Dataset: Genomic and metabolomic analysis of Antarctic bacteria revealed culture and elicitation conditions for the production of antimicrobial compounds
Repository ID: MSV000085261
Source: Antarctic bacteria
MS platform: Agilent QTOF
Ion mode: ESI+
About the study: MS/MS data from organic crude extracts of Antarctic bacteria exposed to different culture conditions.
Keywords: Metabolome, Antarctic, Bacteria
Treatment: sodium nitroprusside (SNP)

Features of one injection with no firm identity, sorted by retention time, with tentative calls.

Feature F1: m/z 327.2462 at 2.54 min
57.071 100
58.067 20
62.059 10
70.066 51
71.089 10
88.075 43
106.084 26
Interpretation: Small ions: 88.075 C4H10NO+, 70.066 C4H8N+, 62.059 C2H8NO+, 57.071 C4H9+. Often a marker: 70.066 (proline immonium); isomers are possible. Candidate ion formulas, none certain: C18H35N2OS+ (68% of fragment height). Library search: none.

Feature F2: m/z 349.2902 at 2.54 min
55.058 6
57.072 30
59.048 6 C3H7O+
71.088 15
73.066 18
85.101 5 C6H13+
89.060 100
117.085 3
133.084 13
134.094 9
151.095 12 C6H15O4+
155.184 4
205.082 4
276.171 3
Interpretation: Tentatively 2-[2-[2-(2-undecoxyethoxy)ethoxy]ethoxy]ethanol, CCCCCCCCCCCOCCOCCOCCOCCO or a related isomer (C19H40O5, [M+H]+). Class: Organooxygen compounds. Confidence 0.69.
Chance of each structure for C19H40O5 [M+H]+: 2-[2-[2-(2-undecoxyethoxy)ethoxy]ethoxy]ethanol, CCCCCCCCCCCOCCOCCOCCOCCO (69%); other (31%)

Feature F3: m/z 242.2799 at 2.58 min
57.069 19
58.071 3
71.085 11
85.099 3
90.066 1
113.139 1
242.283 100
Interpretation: Small ions: 85.099 C6H13+. Formula: undetermined. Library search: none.

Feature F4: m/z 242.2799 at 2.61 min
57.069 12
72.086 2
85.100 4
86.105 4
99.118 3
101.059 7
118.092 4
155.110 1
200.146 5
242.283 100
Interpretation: Formula: undetermined. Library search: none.

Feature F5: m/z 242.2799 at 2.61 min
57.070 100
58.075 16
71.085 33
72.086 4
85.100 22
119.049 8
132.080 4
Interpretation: Formula: undetermined. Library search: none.

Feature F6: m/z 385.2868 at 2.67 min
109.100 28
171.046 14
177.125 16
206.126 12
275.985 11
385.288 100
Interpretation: Tentatively 3,6,9,12-Tetraoxatetracosan-1-ol, CCCCCCCCCCCCOCCOCCOCCOCCO or a related isomer (C20H42O5, [M+Na]+). Class: Organooxygen compounds. Another ion of the same compound would help confirm this. Confidence 0.52.

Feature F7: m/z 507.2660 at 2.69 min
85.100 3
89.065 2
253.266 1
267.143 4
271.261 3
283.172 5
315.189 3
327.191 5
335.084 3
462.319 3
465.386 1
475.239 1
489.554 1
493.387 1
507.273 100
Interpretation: Best ion formula, uncertain: C29H40NaO6+. A better scan would help confirm this.

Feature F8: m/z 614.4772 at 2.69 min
101.093 2
133.087 5
134.170 1
139.039 2 C7H7O3+
175.128 4
177.112 12 C8H17O4+
183.208 12
191.131 7
221.132 2 C17H17+
252.170 2
315.292 5
316.285 7 C18H38NO3+
368.141 6
415.241 5
597.455 18 C31H65O10+ loss of NH3
598.264 1
598.454 4 C30H64NO10+ loss of CH4
599.455 7
611.791 1
614.483 100 C31H68NO10+ (precursor)
Interpretation: Best ion formula, uncertain: C31H68NO10+. Class: Organooxygen compounds. A better scan would help confirm this. Confidence 0.79.
